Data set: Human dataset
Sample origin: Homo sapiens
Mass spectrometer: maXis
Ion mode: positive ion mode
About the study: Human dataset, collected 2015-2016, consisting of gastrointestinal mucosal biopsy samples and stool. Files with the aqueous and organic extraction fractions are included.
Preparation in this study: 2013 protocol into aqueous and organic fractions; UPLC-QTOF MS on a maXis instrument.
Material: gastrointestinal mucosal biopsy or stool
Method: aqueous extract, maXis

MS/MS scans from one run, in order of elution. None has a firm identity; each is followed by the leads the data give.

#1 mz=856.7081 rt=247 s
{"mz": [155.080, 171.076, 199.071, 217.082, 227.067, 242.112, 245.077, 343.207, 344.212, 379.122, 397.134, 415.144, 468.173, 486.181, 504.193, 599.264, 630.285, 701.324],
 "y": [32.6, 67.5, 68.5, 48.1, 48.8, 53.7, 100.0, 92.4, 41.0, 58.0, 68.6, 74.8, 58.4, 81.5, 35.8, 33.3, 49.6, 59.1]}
Small ions: 171.076 C7H11N2O3+.

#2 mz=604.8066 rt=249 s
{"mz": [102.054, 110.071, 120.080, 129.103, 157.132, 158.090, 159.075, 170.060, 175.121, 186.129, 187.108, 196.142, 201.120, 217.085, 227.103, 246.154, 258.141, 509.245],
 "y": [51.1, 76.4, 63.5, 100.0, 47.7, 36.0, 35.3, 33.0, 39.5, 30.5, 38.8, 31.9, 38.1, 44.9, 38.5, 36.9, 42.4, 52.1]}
Unknown.

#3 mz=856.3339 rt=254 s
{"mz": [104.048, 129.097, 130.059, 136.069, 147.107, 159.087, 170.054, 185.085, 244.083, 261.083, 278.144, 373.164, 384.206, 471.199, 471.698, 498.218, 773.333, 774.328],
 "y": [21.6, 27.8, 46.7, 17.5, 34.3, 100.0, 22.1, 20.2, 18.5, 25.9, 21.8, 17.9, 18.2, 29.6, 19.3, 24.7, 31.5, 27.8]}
Small ions: 104.048 C7H6N+.
